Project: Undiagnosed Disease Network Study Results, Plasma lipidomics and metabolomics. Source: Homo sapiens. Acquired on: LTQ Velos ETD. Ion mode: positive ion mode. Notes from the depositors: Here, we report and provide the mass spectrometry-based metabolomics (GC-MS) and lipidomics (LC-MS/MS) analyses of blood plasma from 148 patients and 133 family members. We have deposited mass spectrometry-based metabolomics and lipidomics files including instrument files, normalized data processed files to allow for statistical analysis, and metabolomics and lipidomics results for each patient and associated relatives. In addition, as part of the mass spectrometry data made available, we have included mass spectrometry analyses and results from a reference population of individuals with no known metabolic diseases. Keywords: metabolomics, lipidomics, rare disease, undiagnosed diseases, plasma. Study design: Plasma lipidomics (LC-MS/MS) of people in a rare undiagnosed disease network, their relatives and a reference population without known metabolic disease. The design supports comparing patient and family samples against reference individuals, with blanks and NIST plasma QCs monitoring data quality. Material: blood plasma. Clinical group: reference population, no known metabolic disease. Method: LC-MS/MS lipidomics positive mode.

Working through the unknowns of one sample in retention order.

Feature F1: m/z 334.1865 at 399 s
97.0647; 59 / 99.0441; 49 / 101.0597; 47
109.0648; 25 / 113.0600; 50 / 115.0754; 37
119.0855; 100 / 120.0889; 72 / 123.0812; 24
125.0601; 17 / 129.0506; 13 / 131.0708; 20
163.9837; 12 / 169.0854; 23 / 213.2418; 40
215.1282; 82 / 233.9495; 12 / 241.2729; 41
Ion formula probably C15H28NO7+. The call may need more than this one scan. (p = 0.80).
Annotated peaks: 215.1282 C11H19O4+; 169.0854 C9H13O3+; 163.9837 C3H2NO7+; 131.0708 C6H11O3+; 125.0601 C7H9O2+; 123.0812 C8H11O+; 119.0855 C9H11+; 115.0754 C6H11O2+; 113.0600 C6H9O2+; 109.0648 C7H9O+; 101.0597 C5H9O2+; 99.0441 C5H7O2+; 97.0647 C6H9O+

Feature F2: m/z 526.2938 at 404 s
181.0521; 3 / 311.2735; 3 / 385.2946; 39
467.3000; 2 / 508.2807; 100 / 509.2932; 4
[M+H]+ of C30H35N7O2; a weak lead is Almonertinib, C=CC(=O)Nc1cc(Nc2nccc(-c3cn(C4CC4)c4ccccc34)n2)c(OC)cc1N(C)CCN(C)C or something close to it. This scan alone may not settle the call. (p = 0.67).
Annotated peaks: 508.2807 C30H34N7O+
Possible structures for C30H35N7O2 [M+H]+ (probability): Almonertinib, C=CC(=O)Nc1cc(Nc2nccc(-c3cn(C4CC4)c4ccccc34)n2)c(OC)cc1N(C)CCN(C)C (18%); other (82%)

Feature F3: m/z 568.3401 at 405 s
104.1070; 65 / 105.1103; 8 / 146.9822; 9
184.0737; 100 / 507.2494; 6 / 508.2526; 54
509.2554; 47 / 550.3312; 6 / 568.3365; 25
Probably LPC 22:6, C30H50NO7P, as [M+H]+. This scan alone may not settle the call. (p = 0.82).
Annotated peaks: 568.3365 C30H51NO7P+ (precursor); 550.3312 C30H49NO6P+; 184.0737 C5H15NO4P+; 104.1070 C5H14NO+

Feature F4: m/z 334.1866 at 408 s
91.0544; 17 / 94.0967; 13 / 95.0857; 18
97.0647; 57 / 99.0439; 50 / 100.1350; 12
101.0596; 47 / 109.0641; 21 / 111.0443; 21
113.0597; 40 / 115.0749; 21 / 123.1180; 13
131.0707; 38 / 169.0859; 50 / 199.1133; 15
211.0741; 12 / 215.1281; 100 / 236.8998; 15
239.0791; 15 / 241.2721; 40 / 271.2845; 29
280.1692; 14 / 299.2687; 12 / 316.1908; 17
C15H28NO7+; most likely C15H24O7 as [M+NH4]+. No structure assigned. This scan alone may not settle the call. (p = 0.73).
Annotated peaks: 215.1281 C11H19O4+; 169.0859 C9H13O3+; 131.0707 C6H11O3+; 115.0749 C6H11O2+; 113.0597 C6H9O2+; 111.0443 C6H7O2+; 109.0641 C7H9O+; 101.0596 C5H9O2+; 99.0439 C5H7O2+; 97.0647 C6H9O+; 95.0857 C7H11+; 91.0544 C7H7+

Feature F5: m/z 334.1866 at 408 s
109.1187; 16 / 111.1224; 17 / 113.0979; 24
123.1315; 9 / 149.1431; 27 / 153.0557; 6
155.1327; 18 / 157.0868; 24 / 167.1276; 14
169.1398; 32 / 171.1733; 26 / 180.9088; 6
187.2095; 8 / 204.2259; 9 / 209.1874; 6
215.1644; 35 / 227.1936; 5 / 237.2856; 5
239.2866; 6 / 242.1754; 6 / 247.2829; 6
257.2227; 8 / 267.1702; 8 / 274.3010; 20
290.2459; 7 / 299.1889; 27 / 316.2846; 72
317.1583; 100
Ion formula probably C15H28NO7+. This scan alone may not settle the call.

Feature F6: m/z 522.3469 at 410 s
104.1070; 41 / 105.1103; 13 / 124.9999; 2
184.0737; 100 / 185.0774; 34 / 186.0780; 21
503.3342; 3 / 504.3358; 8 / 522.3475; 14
Probably LPC 18:2, C26H50NO7P, as [M+H]+. The selected precursor is its M+2 isotope peak. (p = 0.77)

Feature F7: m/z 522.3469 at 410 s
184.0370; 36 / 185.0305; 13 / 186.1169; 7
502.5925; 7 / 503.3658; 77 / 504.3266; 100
Composition C26H51NO7P+; not identified further. The selected precursor is its M+2 isotope peak.

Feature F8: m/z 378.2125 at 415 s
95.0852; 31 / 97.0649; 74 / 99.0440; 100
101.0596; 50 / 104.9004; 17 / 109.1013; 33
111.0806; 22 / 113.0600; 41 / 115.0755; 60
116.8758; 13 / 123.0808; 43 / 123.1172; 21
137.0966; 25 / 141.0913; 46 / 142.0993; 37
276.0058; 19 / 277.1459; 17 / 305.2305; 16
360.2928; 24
Ion formula probably C17H32NO8+. This scan alone may not settle the call. (p = 0.74).
Annotated peaks: 141.0913 C8H13O2+; 137.0966 C9H13O+; 123.1172 C9H15+; 123.0808 C8H11O+; 115.0755 C6H11O2+; 113.0600 C6H9O2+; 111.0806 C7H11O+; 109.1013 C8H13+; 101.0596 C5H9O2+; 99.0440 C5H7O2+; 97.0649 C6H9O+; 95.0852 C7H11+

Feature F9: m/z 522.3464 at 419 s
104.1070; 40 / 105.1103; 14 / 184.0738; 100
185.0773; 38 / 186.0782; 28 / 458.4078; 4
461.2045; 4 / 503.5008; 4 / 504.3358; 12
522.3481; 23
A weak lead: LPC 18:2, C26H50NO7P, [M+H]+. The selected precursor is its M+2 isotope peak. (p = 0.50)

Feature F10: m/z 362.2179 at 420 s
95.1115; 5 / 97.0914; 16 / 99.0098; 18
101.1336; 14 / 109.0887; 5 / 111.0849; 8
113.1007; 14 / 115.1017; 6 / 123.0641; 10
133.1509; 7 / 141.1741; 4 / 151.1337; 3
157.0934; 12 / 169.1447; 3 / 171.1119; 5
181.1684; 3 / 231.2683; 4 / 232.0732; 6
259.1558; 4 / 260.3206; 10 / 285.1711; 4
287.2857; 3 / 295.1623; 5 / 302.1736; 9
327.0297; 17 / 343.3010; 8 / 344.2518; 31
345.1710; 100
Composition C17H32NO7+; not identified further. This scan alone may not settle the call. Much of the strong signal is not assigned to this ion.

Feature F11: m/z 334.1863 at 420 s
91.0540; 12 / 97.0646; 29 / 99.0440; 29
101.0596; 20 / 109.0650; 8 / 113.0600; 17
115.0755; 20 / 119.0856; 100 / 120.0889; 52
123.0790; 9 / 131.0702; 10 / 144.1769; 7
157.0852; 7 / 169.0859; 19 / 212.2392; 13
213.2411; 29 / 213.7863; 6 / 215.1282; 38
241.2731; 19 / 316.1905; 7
C15H28NO7+; most likely C15H24O7 as [M+NH4]+. No structure assigned. This scan alone may not settle the call. (p = 0.74).
Annotated peaks: 215.1282 C11H19O4+; 169.0859 C9H13O3+; 157.0852 C8H13O3+; 131.0702 C6H11O3+; 119.0856 C9H11+; 115.0755 C6H11O2+; 113.0600 C6H9O2+; 109.0650 C7H9O+; 101.0596 C5H9O2+; 99.0440 C5H7O2+; 97.0646 C6H9O+; 91.0540 C7H7+

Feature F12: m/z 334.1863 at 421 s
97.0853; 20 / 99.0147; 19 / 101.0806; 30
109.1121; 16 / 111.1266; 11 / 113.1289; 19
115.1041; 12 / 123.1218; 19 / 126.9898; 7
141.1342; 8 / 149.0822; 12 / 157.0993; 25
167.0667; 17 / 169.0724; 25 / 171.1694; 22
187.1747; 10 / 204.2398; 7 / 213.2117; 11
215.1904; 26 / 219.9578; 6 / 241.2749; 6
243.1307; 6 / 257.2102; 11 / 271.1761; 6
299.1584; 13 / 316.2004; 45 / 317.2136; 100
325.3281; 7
Composition C15H28NO7+; not identified further. This scan alone may not settle the call. Much of the strong signal is not assigned to this ion.

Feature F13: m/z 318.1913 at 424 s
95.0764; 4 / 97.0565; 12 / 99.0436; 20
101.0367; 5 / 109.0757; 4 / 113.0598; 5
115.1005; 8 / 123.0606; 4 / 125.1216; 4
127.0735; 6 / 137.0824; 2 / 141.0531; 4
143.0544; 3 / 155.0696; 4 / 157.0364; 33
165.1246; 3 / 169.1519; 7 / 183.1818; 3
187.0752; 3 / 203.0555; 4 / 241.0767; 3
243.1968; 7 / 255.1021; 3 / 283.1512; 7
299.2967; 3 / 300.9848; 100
Composition C15H28NO6+; not identified further. This scan alone may not settle the call. Much of the strong signal is not assigned to this ion.

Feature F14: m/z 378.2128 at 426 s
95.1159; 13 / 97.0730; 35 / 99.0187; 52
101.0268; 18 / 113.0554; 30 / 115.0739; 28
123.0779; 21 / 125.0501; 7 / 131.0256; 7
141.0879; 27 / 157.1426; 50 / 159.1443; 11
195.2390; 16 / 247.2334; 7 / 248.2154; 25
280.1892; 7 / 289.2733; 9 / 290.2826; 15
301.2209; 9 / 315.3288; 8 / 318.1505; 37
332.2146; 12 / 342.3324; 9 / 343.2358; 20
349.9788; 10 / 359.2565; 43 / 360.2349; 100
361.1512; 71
Ion formula probably C17H32NO8+. This scan alone may not settle the call. Much of the strong signal is not assigned to this ion.

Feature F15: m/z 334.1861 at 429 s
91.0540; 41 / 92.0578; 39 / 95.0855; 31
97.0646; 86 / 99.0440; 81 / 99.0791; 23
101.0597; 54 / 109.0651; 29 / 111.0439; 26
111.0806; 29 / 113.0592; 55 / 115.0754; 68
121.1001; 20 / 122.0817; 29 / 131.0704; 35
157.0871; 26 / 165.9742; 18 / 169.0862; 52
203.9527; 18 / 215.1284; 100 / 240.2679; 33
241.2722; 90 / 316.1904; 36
Ion formula probably C15H28NO7+. This scan alone may not settle the call. (p = 0.85).
Annotated peaks: 215.1284 C11H19O4+; 169.0862 C9H13O3+; 157.0871 C8H13O3+; 131.0704 C6H11O3+; 115.0754 C6H11O2+; 113.0592 C6H9O2+; 111.0806 C7H11O+; 111.0439 C6H7O2+; 109.0651 C7H9O+; 101.0597 C5H9O2+; 99.0440 C5H7O2+; 97.0646 C6H9O+; 95.0855 C7H11+; 91.0540 C7H7+

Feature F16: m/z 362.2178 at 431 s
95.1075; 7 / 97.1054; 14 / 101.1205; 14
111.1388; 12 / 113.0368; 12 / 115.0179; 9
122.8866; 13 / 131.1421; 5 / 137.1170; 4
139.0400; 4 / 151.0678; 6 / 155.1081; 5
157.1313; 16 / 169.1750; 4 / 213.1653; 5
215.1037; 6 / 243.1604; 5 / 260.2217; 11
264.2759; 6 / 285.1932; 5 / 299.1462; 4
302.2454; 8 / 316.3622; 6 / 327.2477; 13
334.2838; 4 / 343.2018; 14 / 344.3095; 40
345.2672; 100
Composition C17H32NO7+; not identified further. This scan alone may not settle the call. Much of the strong signal is not assigned to this ion.

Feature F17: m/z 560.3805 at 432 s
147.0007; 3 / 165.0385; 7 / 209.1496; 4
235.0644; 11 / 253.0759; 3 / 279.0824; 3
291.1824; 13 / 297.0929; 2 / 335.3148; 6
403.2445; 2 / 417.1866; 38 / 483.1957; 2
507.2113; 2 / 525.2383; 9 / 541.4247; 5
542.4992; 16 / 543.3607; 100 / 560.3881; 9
Ion formula probably C29H54NO9+. This scan alone may not settle the call.

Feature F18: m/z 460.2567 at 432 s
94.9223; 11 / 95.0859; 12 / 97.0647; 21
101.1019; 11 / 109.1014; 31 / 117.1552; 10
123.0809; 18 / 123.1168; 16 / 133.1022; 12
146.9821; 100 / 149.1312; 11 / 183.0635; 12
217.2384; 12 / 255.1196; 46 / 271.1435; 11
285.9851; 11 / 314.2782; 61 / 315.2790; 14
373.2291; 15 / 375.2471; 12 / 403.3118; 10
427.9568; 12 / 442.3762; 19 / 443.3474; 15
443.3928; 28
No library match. No confident formula. Small ions: 123.1168 C9H15+, 123.0809 C8H11O+, 109.1014 C8H13+, 97.0647 C6H9O+, 95.0859 C7H11+.

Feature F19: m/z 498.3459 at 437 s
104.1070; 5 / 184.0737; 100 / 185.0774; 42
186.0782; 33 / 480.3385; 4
Ion formula probably C24H51NO7P+. The selected precursor is its M+2 isotope peak. (p = 0.75)
